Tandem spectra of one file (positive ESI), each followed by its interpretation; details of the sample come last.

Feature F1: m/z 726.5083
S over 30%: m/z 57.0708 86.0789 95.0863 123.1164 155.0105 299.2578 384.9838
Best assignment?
Best ion formula, uncertain: C40H73NO8P+. A better scan would help confirm this. It comes off at 2.7 min. Energy setting: 30.

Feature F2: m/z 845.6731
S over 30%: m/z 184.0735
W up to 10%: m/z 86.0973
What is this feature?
Likely formula C47H90NO8P ([M+NH4]+, ion C47H94N2O8P+). A better scan would help confirm this. Confidence 0.75. It comes off at 2.8 min. Energy setting: 30.
Annotated peaks: 184.0735 C5H15NO4P+; 86.0973 C5H12N+

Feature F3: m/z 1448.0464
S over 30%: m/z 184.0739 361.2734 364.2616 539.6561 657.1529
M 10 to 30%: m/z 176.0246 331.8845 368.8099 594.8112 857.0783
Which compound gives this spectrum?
Composition C82H149N2O14P2+; not identified further. Another ion of the same compound would help confirm this. It comes off at 2.9 min. Energy setting: 30.

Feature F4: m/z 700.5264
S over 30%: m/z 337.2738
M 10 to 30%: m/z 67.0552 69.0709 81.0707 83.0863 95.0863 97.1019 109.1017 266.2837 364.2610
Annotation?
Composition C39H75NO7P+; not identified further. It comes off at 2.9 min. Energy setting: 30.

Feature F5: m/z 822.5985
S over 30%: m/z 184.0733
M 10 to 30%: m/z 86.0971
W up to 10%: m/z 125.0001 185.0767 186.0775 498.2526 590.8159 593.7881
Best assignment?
Best ion formula, uncertain: C45H86NNaO8P+. Another ion of the same compound would help confirm this. Confidence 0.85. It comes off at 2.9 min. Energy setting: 30.
Annotated peaks: 184.0733 C9H12O4+•; 86.0971 C5H12N+

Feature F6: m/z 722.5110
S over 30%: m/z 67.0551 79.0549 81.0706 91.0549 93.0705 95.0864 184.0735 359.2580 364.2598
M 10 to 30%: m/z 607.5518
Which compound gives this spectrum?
Composition C41H73NO7P+; not identified further. A better scan would help confirm this. Confidence 0.98. It comes off at 2.8 min. Energy setting: 30.
Annotated peaks: 184.0735 C5H15NO4P+; 95.0864 C7H11+; 93.0705 C7H9+; 91.0549 C7H7+; 81.0706 C6H9+; 79.0549 C6H7+; 67.0551 C5H7+

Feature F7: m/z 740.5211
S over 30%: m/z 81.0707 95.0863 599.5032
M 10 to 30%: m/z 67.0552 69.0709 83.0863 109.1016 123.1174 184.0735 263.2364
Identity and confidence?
Unassigned. It comes off at 2.7 min. Energy setting: 30.

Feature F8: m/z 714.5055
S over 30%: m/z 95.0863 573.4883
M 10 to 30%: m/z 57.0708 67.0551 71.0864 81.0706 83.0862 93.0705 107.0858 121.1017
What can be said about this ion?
Composition C39H73NO8P+; not identified further. Class: Glycerophospholipids. Confidence 1.00. It comes off at 2.7 min. Energy setting: 30.
Annotated peaks: 121.1017 C9H13+; 107.0858 C8H11+; 95.0863 C7H11+; 93.0705 C7H9+; 83.0862 C6H11+; 81.0706 C6H9+; 71.0864 C5H11+; 67.0551 C5H7+; 57.0708 C4H9+

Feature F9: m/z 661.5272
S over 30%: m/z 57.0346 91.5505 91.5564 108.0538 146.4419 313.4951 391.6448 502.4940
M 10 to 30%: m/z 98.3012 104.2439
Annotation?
Best ion formula, uncertain: C36H74N2O6P+. Much of the strong signal is not assigned to this ion. It comes off at 2.7 min. Energy setting: 30.

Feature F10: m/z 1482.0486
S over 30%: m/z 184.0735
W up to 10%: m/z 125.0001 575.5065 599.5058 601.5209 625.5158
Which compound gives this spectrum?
Likely the lipid PC 32:2 (C40H76NO8P, [2M+Na]+). Another ion of the same compound would help confirm this. Confidence 0.79. It comes off at 2.8 min. Energy setting: 30.

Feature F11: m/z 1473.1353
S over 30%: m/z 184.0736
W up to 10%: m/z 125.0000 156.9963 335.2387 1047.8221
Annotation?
Tentatively the lipid PE O-36:3 (C41H78NO7P, [2M+NH4]+). Another ion of the same compound would help confirm this. Confidence 0.67. It comes off at 2.8 min. Energy setting: 30.
Annotated peaks: 125.0000 C2H6O4P+

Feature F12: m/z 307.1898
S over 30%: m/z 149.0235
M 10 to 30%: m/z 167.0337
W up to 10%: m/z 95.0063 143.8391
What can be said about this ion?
Best ion formula, uncertain: C18H27O4+. Confidence 0.77. It comes off at 2.7 min. Energy setting: 30.
Possible structures for C18H26O4 [M+H]+ (probability): Dipentyl phthalate, CCCCCOC(=O)c1ccccc1C(=O)OCCCCC: 0.30; Monoisodecyl phthalate, CC(C)CCCCCCCOC(=O)c1ccccc1C(=O)O: 0.04; Decyl hydrogen phthalate, CCCCCCCCCCOC(=O)c1ccccc1C(=O)O: 0.03; other: 0.63
Annotated peaks: 149.0235 C8H5O3+

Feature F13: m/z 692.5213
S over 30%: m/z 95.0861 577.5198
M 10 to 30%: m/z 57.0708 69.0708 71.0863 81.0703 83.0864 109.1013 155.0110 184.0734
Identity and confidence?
Composition C37H75NO8P+; not identified further. It comes off at 2.7 min. Energy setting: 30.

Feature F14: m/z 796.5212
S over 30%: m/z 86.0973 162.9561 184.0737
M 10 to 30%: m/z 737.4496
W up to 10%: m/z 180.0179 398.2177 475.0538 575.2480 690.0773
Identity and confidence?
Tentatively the lipid PC 34:2 (C42H80NO8P, [M+K]+). Another ion of the same compound would help confirm this. Confidence 0.69. It comes off at 2.8 min. Energy setting: 30.
Annotated peaks: 162.9561 C2H5KO4P+; 86.0973 C5H12N+

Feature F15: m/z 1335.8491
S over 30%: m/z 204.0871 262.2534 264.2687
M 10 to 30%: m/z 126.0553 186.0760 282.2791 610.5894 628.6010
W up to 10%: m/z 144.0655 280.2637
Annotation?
Best ion formula, uncertain: C68H123N2O23+. Another ion of the same compound would help confirm this. It comes off at 2.9 min. Energy setting: 30.

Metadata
Species: Homo sapiens
Acquired on: Thermo Q Exactive Orbitrap
Sample metadata: clinical group: healthy control; method: reversed-phase C18, positive mode; extract: methanol; material: whole blood; chromatography: Reversed phase; Phenomenex Kinetex C18 (30 x 2.1mm,1.7um); sample source: Whole blood
Title: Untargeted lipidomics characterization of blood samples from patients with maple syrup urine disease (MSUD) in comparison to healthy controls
